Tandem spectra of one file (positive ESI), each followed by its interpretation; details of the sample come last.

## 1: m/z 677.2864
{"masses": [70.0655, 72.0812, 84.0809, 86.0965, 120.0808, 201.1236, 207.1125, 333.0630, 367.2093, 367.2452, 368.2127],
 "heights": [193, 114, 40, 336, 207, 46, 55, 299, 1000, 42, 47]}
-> Small ions: 120.0808 C8H10N+, 86.0965 C5H12N+, 72.0812 C4H10N+, 70.0655 C4H8N+. No formula scored well. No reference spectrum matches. Eluted at 3.7 min.

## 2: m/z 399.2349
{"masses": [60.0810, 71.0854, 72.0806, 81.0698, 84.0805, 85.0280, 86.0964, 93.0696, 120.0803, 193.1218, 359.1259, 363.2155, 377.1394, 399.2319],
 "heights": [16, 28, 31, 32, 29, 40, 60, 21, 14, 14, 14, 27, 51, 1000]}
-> Neutral losses: 2 H2O to 363.2155. Small ions: 120.0803 C8H10N+, 93.0696 C7H9+, 86.0964 C5H12N+, 85.0280 C4H5O2+, 84.0805 C5H10N+, 81.0698 C6H9+, 72.0806 C4H10N+, 71.0854 C5H11+, 60.0810 C3H10N+. No formula scored well. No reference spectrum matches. Eluted at 3.7 min.

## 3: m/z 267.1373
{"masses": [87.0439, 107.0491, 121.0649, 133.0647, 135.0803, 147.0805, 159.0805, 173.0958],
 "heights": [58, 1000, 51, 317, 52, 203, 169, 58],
 "annotation": ["C4H7O2+", "C7H7O+", "C8H9O+", "C9H9O+", "C9H11O+", "C10H11O+", "C11H11O+", "C12H13O+ loss of C6H6O"]}
-> C18H19O2+; most likely C18H18O2 as [M+H]+. No structure assigned. Confidence 0.78. Eluted at 3.7 min.
Ranked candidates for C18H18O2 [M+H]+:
- 4b,5,6,10b,11,12-hexahydrochrysene-2,8-diol, Oc1ccc2c(c1)CCC1c3ccc(O)cc3CCC21: 0.08
- Oc1ccc2c(c1)CCC1(C2)Cc2ccc(O)cc2C1: 0.05
- Oc1ccc2c(c1)CC1(CC2)Cc2ccc(O)cc2C1: 0.04
- something else: 0.83

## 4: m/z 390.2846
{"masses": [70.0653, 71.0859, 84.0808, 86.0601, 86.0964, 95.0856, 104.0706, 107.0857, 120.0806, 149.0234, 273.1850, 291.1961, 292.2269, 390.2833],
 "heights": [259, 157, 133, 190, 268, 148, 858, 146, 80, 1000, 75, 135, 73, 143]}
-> Small ions: 120.0806 C8H10N+, 107.0857 C8H11+, 104.0706 C4H10NO2+, 95.0856 C7H11+, 86.0964 C5H12N+, 86.0601 C4H8NO+, 84.0808 C5H10N+, 71.0859 C5H11+, 70.0653 C4H8N+. No formula scored well. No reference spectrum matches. Eluted at 3.7 min.

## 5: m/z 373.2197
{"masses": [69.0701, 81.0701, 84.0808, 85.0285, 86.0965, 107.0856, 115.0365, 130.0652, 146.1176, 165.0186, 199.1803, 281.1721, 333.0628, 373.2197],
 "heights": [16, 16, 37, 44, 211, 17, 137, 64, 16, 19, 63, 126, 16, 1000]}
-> Small ions: 146.1176 C7H16NO2+, 130.0652 C9H8N+, 107.0856 C8H11+, 86.0965 C5H12N+, 85.0285 C4H5O2+, 84.0808 C5H10N+, 81.0701 C6H9+, 69.0701 C5H9+. No formula scored well. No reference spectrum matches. Eluted at 3.7 min.

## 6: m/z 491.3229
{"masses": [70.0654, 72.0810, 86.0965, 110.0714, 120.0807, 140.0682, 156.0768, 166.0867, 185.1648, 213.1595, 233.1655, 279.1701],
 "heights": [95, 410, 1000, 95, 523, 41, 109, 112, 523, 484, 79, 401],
 "annotation": ["C4H8N+", "C4H10N+", "C5H12N+", "C5H8N3+", "C8H10N+", "", "C6H10N3O2+", "C9H12NO2+", "C10H21N2O+", "C11H21N2O2+", "C14H21N2O+", "C15H23N2O3+"]}
-> Tentatively CC(C)CC(N)C(=O)NC(CC(C)C)C(=O)NC(C(=O)NC(Cc1ccccc1)C(=O)O)C(C)C or a related isomer (C26H42N4O5, [M+H]+). Class: Polypeptides. Confidence 0.53. Eluted at 3.8 min.

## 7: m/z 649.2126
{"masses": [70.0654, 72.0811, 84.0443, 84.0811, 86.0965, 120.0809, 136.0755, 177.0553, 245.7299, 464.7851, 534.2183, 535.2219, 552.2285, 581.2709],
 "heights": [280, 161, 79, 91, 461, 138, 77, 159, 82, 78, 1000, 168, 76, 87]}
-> Small ions: 120.0809 C8H10N+, 86.0965 C5H12N+, 84.0811 C5H10N+, 84.0443 C4H6NO+, 72.0811 C4H10N+, 70.0654 C4H8N+. No formula scored well. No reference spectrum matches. Eluted at 3.8 min.

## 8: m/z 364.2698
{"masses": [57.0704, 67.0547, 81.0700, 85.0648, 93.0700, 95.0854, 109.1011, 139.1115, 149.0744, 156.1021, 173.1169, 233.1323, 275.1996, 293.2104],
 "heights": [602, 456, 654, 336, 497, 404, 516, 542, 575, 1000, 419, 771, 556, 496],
 "annotation": ["C4H9+", "C5H7+", "C6H9+", "C5H9O+", "C7H9+", "C7H11+", "C8H13+", "C9H15O+", "", "C8H14NO2+", "C9H17O3+", "", "C18H27O2+ loss of H11NO4", "C18H29O3+ loss of H9NO3"]}
-> Best ion formula, uncertain: C18H38NO6+. Another ion of the same compound would help confirm this. Confidence 0.80. Eluted at 3.8 min.

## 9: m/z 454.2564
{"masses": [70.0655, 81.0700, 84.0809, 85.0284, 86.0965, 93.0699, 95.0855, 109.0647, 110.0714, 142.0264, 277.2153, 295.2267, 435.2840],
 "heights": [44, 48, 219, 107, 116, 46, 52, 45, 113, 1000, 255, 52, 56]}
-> Small ions: 95.0855 C7H11+, 86.0965 C5H12N+, 85.0284 C4H5O2+, 84.0809 C5H10N+. Candidate ion formulas, none certain: C27H36NO5+ 0.09. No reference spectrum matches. Eluted at 3.8 min.

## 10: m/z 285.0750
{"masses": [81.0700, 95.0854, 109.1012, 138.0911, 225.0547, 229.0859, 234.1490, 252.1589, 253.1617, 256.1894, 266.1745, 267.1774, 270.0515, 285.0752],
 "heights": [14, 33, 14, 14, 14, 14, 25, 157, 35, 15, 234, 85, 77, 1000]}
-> Small ions: 95.0854 C7H11+, 81.0700 C6H9+. No formula scored well. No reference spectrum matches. Eluted at 3.8 min.

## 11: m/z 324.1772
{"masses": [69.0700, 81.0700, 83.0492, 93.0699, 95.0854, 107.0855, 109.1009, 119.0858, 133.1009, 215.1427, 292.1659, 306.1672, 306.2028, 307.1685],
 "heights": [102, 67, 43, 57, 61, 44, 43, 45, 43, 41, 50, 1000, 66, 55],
 "annotation": ["C5H9+", "C6H9+", "C5H7O+", "C7H9+", "C7H11+", "C8H11+", "C8H13+", "C9H11+", "C10H13+", "", "", "C15H25NNaO4+ loss of H2O", "", ""]}
-> Best ion formula, uncertain: C15H27NNaO5+. Confidence 0.60. Eluted at 3.8 min.

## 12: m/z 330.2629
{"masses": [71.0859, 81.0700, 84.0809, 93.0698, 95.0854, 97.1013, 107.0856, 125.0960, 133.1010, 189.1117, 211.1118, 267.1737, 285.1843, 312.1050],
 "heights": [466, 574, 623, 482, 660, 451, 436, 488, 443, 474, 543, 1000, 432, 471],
 "annotation": ["C5H11+", "C6H9+", "C5H10N+", "C7H9+", "C7H11+", "C7H13+", "C8H11+", "C8H13O+", "C10H13+", "C9H17O4+", "", "", "", ""]}
-> Best ion formula, uncertain: C18H36NO4+. Confidence 0.50. Eluted at 3.8 min.

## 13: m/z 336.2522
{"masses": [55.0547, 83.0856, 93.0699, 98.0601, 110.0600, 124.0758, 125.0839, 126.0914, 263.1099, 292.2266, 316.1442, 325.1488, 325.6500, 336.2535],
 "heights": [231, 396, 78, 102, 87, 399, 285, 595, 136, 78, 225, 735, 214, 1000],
 "annotation": ["C4H7+", "C6H11+", "C7H9+", "C5H8NO+", "C6H8NO+", "C7H10NO+", "", "C7H12NO+", "", "C18H30NO2+ loss of C2H4O", "", "", "", "C20H34NO3+ (precursor)"]}
-> C20H34NO3+; most likely C20H33NO3 as [M+H]+. No structure assigned. Confidence 0.79. Eluted at 3.9 min.

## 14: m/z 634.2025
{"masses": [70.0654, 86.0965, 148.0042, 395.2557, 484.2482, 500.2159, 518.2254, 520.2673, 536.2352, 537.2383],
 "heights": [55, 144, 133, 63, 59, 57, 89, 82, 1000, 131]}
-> Small ions: 86.0965 C5H12N+, 70.0654 C4H8N+. No formula scored well. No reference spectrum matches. Eluted at 3.9 min.

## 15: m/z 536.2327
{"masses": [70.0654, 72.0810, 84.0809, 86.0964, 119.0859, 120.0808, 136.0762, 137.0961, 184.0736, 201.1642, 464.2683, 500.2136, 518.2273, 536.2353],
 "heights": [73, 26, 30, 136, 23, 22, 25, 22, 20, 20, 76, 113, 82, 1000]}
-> Neutral losses: 2 H2O to 500.2136. Small ions: 137.0961 C9H13O+, 136.0762 C8H10NO+, 120.0808 C8H10N+, 119.0859 C9H11+, 86.0964 C5H12N+, 84.0809 C5H10N+, 72.0810 C4H10N+, 70.0654 C4H8N+. No formula scored well. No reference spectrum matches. Eluted at 3.9 min.

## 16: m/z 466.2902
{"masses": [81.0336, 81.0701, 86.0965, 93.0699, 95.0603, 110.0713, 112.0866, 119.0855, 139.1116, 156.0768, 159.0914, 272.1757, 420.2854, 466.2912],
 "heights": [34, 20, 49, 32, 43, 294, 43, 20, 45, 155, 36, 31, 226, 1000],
 "annotation": ["C5H5O+", "C6H9+", "C5H12N+", "C7H9+", "C5H7N2+", "C5H8N3+", "C5H10N3+", "C9H11+", "C9H15O+", "C6H10N3O2+", "C10H11N2+", "C16H22N3O+", "C23H38N3O4+ loss of CH2O2", "C24H40N3O6+ (precursor)"]}
-> Best ion formula, uncertain: C24H40N3O6+. Confidence 0.64. Eluted at 3.9 min.

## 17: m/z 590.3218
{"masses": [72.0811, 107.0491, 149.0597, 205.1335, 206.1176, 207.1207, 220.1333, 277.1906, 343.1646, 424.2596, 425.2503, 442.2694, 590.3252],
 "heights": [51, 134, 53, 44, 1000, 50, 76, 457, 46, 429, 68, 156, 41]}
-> Small ions: 72.0811 C4H10N+. Candidate ion formulas, none certain: C34H44N3O6+ 0.11. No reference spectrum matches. Eluted at 3.9 min.

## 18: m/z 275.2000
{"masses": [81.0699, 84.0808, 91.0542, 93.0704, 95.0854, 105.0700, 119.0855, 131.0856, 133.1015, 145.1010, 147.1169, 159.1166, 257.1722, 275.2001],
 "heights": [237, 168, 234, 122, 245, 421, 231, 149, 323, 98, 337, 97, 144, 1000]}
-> Small ions: 159.1166 C12H15+, 147.1169 C11H15+, 145.1010 C11H13+, 133.1015 C10H13+, 131.0856 C10H11+, 119.0855 C9H11+, 105.0700 C8H9+, 95.0854 C7H11+, 93.0704 C7H9+, 91.0542 C7H7+, 84.0808 C5H10N+, 81.0699 C6H9+. No formula scored well. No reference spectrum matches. Eluted at 3.9 min.

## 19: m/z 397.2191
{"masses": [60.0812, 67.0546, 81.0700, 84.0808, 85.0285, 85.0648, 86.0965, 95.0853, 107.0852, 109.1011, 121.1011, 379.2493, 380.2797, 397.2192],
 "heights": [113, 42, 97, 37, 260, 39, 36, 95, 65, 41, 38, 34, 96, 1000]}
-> Small ions: 121.1011 C9H13+, 109.1011 C8H13+, 107.0852 C8H11+, 95.0853 C7H11+, 86.0965 C5H12N+, 85.0648 C5H9O+, 85.0285 C4H5O2+, 84.0808 C5H10N+, 81.0700 C6H9+, 67.0546 C5H7+, 60.0812 C3H10N+. No formula scored well. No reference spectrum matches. Eluted at 4.1 min.

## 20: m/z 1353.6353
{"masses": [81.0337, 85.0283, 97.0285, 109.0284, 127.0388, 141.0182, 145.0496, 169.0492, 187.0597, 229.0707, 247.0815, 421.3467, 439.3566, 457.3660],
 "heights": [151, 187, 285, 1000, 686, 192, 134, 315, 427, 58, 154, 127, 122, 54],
 "annotation": ["C5H5O+", "C4H5O2+", "C5H5O2+", "C6H5O2+", "C6H7O3+", "C6H5O4+", "C6H9O4+", "C8H9O4+", "C8H11O5+", "C10H13O6+", "C10H15O7+", "C30H45O+", "C30H47O2+", "C30H49O3+"]}
-> C63H101O31+; most likely C63H100O31 as [M+H]+. No structure assigned. Confidence 0.78. Eluted at 4.1 min.

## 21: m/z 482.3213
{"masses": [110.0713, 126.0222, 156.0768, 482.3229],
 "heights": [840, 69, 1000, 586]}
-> Candidate ion formulas, none certain: C25H44N3O6+ 0.68. The first would be C25H43N3O6 as [M+H]+. Assuming C25H44N3O6+: fragments: 156.0768 C6H10N3O2+, 110.0713 C5H8N3+. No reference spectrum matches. Eluted at 4.1 min.

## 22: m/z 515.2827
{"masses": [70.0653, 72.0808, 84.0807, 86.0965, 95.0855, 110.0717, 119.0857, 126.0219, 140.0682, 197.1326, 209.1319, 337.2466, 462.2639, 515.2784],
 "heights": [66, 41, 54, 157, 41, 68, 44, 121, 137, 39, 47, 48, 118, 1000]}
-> Small ions: 119.0857 C9H11+, 95.0855 C7H11+, 86.0965 C5H12N+, 84.0807 C5H10N+, 72.0808 C4H10N+, 70.0653 C4H8N+. No formula scored well. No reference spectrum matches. Eluted at 4.1 min.

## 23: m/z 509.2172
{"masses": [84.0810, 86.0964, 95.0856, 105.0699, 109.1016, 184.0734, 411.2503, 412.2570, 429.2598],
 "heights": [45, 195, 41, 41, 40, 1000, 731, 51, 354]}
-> Neutral losses: SO3 to 429.2598. Small ions: 86.0964 C5H12N+. No formula scored well. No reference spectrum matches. Eluted at 4.3 min.

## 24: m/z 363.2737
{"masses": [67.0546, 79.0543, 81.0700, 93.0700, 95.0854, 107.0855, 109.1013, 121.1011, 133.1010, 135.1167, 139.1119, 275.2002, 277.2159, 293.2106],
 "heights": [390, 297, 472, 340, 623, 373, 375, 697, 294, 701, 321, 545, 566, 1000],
 "annotation": ["C5H7+", "C6H7+", "C6H9+", "C7H9+", "C7H11+", "C8H11+", "C8H13+", "C9H13+", "C10H13+", "C10H15+", "C9H15O+", "C18H27O2+ loss of CH12O4", "C18H29O2+ loss of CH10O4", "C18H29O3+ loss of CH10O3"]}
-> Best ion formula, uncertain: C19H39O6+. Confidence 0.53. Eluted at 4.3 min.

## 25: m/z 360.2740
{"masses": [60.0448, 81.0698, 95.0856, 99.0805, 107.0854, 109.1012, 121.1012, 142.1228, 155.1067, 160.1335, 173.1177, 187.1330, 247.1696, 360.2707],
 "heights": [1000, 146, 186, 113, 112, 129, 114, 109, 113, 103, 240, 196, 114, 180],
 "annotation": ["C2H6NO+", "C6H9+", "C7H11+", "C6H11O+", "C8H11+", "C8H13+", "C9H13+", "C8H16NO+", "C9H15O2+", "C8H18NO2+", "C9H17O3+", "C10H19O3+", "C16H23O2+", "C19H38NO5+ (precursor)"]}
-> C19H38NO5+; most likely C19H37NO5 as [M+H]+. No structure assigned. Confidence 0.77. Eluted at 4.3 min.

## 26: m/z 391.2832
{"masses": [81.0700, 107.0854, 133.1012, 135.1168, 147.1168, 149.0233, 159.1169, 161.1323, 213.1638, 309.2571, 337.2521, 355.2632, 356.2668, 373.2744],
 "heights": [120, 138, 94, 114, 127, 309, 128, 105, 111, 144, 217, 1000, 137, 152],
 "annotation": ["C6H9+", "C8H11+", "C10H13+", "C10H15+", "C11H15+", "C8H5O3+", "C12H15+", "C12H17+", "C16H21+", "C23H33+ loss of CH6O4", "C24H33O+ loss of 3 H2O", "C24H35O2+ loss of 2 H2O", "", "C24H37O3+ loss of H2O"]}
-> Likely 12-Ketolithocholic acid, CC(CCC(=O)O)C1CCC2C3CCC4CC(O)CCC4(C)C3CC(=O)C12C or a close isomer (C24H38O4, [M+H]+). Class: Steroids and steroid derivatives. Confidence 0.73. Eluted at 4.3 min.
Ranked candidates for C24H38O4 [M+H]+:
- 12-Ketolithocholic acid, CC(CCC(=O)O)C1CCC2C3CCC4CC(O)CCC4(C)C3CC(=O)C12C: 0.28
- 3beta-Hydroxy-11-oxo-5beta-cholan-24-oic Acid, CC(CCC(=O)O)C1CCC2C3CCC4CC(O)CCC4(C)C3C(=O)CC12C: 0.12
- 3alpha,7beta-Dihydroxy-5beta-chol-22-en-24-oic Acid, CC(C=CC(=O)O)C1CCC2C3C(O)CC4CC(O)CCC4(C)C3CCC12C: 0.06
- 7beta-Hydroxy-12-oxo-5beta-cholan-24-oic Acid, CC(CCC(=O)O)C1CCC2C3C(O)CC4CCCCC4(C)C3CC(=O)C12C: 0.05
- something else: 0.49

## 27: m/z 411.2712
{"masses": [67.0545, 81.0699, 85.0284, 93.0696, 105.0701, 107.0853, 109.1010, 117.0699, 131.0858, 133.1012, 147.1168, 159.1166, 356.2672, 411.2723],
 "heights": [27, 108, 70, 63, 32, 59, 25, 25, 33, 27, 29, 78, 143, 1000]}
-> Small ions: 159.1166 C12H15+, 147.1168 C11H15+, 133.1012 C10H13+, 131.0858 C10H11+, 117.0699 C9H9+, 109.1010 C8H13+, 107.0853 C8H11+, 105.0701 C8H9+, 93.0696 C7H9+, 85.0284 C4H5O2+, 81.0699 C6H9+, 67.0545 C5H7+. No formula scored well. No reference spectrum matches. Eluted at 4.5 min.

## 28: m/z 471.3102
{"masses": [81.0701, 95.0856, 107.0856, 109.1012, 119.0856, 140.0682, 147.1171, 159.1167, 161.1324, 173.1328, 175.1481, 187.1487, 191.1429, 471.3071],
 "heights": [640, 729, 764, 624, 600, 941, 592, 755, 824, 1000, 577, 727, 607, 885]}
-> Small ions: 173.1328 C13H17+, 161.1324 C12H17+, 159.1167 C12H15+, 147.1171 C11H15+, 119.0856 C9H11+, 109.1012 C8H13+, 107.0856 C8H11+, 95.0856 C7H11+, 81.0701 C6H9+. No formula scored well. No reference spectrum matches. Eluted at 4.6 min.

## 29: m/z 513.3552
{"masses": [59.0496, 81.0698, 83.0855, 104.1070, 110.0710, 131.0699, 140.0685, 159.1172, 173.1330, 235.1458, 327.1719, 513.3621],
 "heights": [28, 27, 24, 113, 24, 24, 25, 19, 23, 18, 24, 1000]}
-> Small ions: 173.1330 C13H17+, 159.1172 C12H15+, 110.0710 C5H8N3+, 104.1070 C5H14NO+, 83.0855 C6H11+, 81.0698 C6H9+, 59.0496 C3H7O+. No formula scored well. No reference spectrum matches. Eluted at 4.7 min.

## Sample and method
Organism: Mus musculus
Acquired on: Q Exactive
Preparation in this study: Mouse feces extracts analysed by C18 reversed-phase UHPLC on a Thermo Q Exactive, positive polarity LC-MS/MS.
Run details: medium: normal chow diet; material: feces; genotype: wild type
Data set: SEED - Fpr1
Repository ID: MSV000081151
